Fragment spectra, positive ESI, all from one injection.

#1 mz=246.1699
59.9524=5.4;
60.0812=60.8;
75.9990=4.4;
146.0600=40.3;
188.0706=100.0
Ion formula probably C12H24NO4+. Much of the strong signal is not assigned to this ion. RT 74 s.

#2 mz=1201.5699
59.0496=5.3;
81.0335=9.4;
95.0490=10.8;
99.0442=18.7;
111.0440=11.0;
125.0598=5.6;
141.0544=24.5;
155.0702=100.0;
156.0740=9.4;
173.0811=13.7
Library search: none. Formula: undetermined. Low-mass fragments fit 155.0702 C8H11O3+, 141.0544 C7H9O3+, 125.0598 C7H9O2+, 111.0440 C6H7O2+, 99.0442 C5H7O2+, 95.0490 C6H7O+, 81.0335 C5H5O+, 59.0496 C3H7O+. RT 346 s.

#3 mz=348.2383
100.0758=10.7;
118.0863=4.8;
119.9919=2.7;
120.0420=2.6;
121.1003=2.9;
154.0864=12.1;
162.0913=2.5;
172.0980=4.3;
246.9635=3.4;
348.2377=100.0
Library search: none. Candidate ion formulas, none certain: C17H34NO6+ (score 0.30, explains 63%). Low-mass fragments fit 118.0863 C5H12NO2+, 100.0758 C5H10NO+. RT 181 s.

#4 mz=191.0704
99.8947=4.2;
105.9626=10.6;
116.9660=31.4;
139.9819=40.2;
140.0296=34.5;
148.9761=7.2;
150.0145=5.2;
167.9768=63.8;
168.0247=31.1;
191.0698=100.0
Ion formula C11H11O3+; adduct and structure open. A better scan would help confirm this. Much of the strong signal is not assigned to this ion. RT 226 s.

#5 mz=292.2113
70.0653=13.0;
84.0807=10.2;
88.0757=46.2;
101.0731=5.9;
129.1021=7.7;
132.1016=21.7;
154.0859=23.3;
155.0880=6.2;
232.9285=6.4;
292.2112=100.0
Ion formula probably C14H30NO5+. This ion alone may not settle the call. RT 151 s.
Peak formulas, by exact mass: 70.0653: C4H8N+ | 84.0807: C5H10N+ | 88.0757: C4H10NO+ | 132.1016: C6H14NO2+ | 154.0859: C8H12NO2+ | 292.2112: C14H30NO5+ (precursor)

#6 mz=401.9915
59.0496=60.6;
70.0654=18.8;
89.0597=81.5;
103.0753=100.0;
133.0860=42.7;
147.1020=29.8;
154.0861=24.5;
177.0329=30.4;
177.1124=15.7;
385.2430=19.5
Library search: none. Formula: undetermined. Low-mass fragments fit 154.0861 C8H12NO2+, 147.1020 C7H15O3+, 133.0860 C6H13O3+, 103.0753 C5H11O2+, 89.0597 C4H9O2+, 70.0654 C4H8N+, 59.0496 C3H7O+. Often a marker: 133.0860 (polyethylene glycol unit), 89.0597 (polyethylene glycol unit), 70.0654 (proline immonium); isomers are possible. RT 166 s.

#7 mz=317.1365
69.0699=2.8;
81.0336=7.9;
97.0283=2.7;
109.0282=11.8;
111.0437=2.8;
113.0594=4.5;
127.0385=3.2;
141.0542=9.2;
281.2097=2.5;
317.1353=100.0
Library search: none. Candidate ion formulas, none certain: C11H26O8P+ (score 0.10, explains 80%). Low-mass fragments fit 113.0594 C6H9O2+, 109.0282 C6H5O2+, 97.0283 C5H5O2+, 81.0336 C5H5O+, 69.0699 C5H9+. RT 308 s.

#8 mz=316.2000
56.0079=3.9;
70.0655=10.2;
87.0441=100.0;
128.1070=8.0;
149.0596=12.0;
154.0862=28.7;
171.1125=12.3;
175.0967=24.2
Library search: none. Formula: undetermined. Low-mass fragments fit 154.0862 C8H12NO2+, 128.1070 C7H14NO+, 87.0441 C4H7O2+, 70.0655 C4H8N+. RT 57 s.

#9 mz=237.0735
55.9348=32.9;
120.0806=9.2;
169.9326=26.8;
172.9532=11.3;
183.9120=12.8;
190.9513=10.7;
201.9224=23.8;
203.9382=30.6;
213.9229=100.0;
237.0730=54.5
Likely inorganic or metal-containing ion. RT 56 s.

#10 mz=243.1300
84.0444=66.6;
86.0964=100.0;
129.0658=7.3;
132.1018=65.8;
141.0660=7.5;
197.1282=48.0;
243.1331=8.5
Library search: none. Formula: undetermined. Low-mass fragments fit 132.1018 C6H14NO2+, 86.0964 C5H12N+. Often a marker: 86.0964 (leucine or isoleucine immonium); isomers are possible. RT 129 s.

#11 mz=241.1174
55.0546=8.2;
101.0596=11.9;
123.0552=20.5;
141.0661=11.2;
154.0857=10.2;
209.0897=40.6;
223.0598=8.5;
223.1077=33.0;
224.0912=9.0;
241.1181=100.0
Ion formula probably C11H17N2O4+. A better scan would help confirm this. RT 25 s.
Peak formulas, by exact mass: 55.0546: C4H7+ | 101.0596: C5H9O2+ | 123.0552: C6H7N2O+ | 141.0661: C6H9N2O2+ | 154.0857: C8H12NO2+ | 223.1077: C11H15N2O3+ | 224.0912: C11H14NO4+ | 241.1181: C11H17N2O4+ (precursor)

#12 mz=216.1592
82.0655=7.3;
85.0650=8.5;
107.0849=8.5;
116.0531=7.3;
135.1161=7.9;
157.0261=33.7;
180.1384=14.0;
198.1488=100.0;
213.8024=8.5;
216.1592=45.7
Ion C11H22NO3+, likely [M+H]+ of C11H21NO3; structure open. RT 134 s.
Peak formulas, by exact mass: 82.0655: C5H8N+ | 85.0650: C5H9O+ | 107.0849: C8H11+ | 135.1161: C10H15+ | 180.1384: C11H18NO+ | 198.1488: C11H20NO2+ | 216.1592: C11H22NO3+ (precursor)

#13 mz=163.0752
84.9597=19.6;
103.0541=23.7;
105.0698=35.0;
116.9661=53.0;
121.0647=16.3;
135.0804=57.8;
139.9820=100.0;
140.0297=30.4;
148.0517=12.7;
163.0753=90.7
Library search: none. Formula: undetermined. Precursor loses CO to 135.0804, C2H2O to 121.0647, C2H4O2 to 103.0541. Low-mass fragments fit 135.0804 C9H11O+, 121.0647 C8H9O+, 105.0698 C8H9+, 103.0541 C8H7+. RT 156 s.

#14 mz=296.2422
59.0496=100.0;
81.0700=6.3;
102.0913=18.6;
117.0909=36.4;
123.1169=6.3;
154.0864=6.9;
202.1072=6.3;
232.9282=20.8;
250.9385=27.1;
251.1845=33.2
Ion C14H34NO5+, likely [M+NH4]+ of C14H30O5; structure open. RT 173 s.
Chance of each structure for C14H30O5 [M+NH4]+: CCOCC(C)OCC(C)OCC(C)OCC(C)O: 39% | 2-[2-[2-(2-ethoxypropoxy)propoxy]propoxy]propan-1-ol, CCOC(C)COC(C)COC(C)COC(C)CO: 23% | none of these: 38%
Peak formulas, by exact mass: 59.0496: C3H7O+ | 81.0700: C6H9+ | 117.0909: C6H13O2+ | 123.1169: C9H15+ | 251.1845: C12H27O5+

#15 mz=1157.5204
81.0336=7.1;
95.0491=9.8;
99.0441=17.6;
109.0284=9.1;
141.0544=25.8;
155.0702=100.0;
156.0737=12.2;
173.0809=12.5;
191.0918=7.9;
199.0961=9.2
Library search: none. Formula: undetermined. Low-mass fragments fit 173.0809 C8H13O4+, 155.0702 C8H11O3+, 141.0544 C7H9O3+, 109.0284 C6H5O2+, 99.0441 C5H7O2+, 95.0491 C6H7O+, 81.0336 C5H5O+. RT 320 s.

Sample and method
Species: Homo sapiens
Acquired on: Q Exactive
Study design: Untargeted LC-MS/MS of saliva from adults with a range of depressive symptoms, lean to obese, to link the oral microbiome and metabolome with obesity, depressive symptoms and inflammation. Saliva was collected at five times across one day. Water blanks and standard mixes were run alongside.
Extract: 80% methanol
Time: 12:00 h
Material: saliva
Data set: SEED - Saliva Dataset
Keywords: saliva, human, SEED
